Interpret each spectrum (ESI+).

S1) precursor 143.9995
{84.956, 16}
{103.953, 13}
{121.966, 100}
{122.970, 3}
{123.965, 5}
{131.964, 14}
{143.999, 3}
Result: Likely inorganic or metal-containing ion. (p = 0.80). Observed at 10.1 min.

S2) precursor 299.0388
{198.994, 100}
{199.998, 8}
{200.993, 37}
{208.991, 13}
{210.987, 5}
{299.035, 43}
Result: Formula candidates: C10H11ClF3N2O3+, score 0.15. Observed at 0.6 min.

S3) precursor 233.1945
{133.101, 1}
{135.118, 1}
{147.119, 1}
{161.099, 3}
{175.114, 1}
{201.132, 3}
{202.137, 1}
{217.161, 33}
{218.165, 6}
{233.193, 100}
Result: Formula candidates: C13H29OS+, score 0.24. Observed at 4.2 min.

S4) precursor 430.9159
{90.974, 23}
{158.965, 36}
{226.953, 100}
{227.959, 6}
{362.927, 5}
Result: Likely inorganic or metal-containing ion. (p = 0.80). Observed at 10.0 min.

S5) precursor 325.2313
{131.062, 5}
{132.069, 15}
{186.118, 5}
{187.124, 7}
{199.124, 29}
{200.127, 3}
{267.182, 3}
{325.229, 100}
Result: Formula candidates: C21H29N2O+, score 0.38. Observed at 4.3 min.

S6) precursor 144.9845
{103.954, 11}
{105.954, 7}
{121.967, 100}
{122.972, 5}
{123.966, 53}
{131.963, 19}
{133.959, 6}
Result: Best ion formula, uncertain: C5H2N2NaS+. The call may need more than this one scan. Much of the strong signal is not assigned to this ion. Observed at 9.6 min.

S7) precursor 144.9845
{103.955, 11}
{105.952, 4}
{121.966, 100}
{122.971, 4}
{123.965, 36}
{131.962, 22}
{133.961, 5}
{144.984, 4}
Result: Best ion formula, uncertain: C5H2N2NaS+. The call may need more than this one scan. Much of the strong signal is not assigned to this ion. Observed at 9.1 min.

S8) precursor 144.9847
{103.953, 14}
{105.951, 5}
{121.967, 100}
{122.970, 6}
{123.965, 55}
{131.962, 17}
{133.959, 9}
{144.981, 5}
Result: Best ion formula, uncertain: C5H2N2NaS+. The call may need more than this one scan. Much of the strong signal is not assigned to this ion. Observed at 9.0 min.

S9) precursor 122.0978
{106.066, 8} <C7H8N+ (loss of CH4)>
{107.072, 57}
{108.078, 5}
{122.096, 100} <precursor>
Result: [M+H]+ of C8H11N; best candidate, uncertain: N,N-Dimethylaniline, CN(C)c1ccccc1. Class: Pyridines and derivatives. (p = 0.57). Observed at 9.8 min.
Ranked candidates for C8H11N [M+H]+: N,N-Dimethylaniline, CN(C)c1ccccc1, p=0.57; 2,4,6-Trimethylpyridine, Cc1cc(C)nc(C)c1, p=0.05; other, p=0.38

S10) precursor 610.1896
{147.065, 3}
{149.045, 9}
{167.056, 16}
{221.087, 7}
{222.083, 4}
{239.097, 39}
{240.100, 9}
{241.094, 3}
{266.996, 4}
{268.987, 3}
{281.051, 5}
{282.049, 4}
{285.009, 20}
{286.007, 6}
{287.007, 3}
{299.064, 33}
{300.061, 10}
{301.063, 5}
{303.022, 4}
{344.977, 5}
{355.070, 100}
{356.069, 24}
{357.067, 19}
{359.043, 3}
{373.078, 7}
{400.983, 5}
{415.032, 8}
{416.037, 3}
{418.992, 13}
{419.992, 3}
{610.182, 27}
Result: Likely siloxane background ion. (p = 0.95). Observed at 10.0 min.
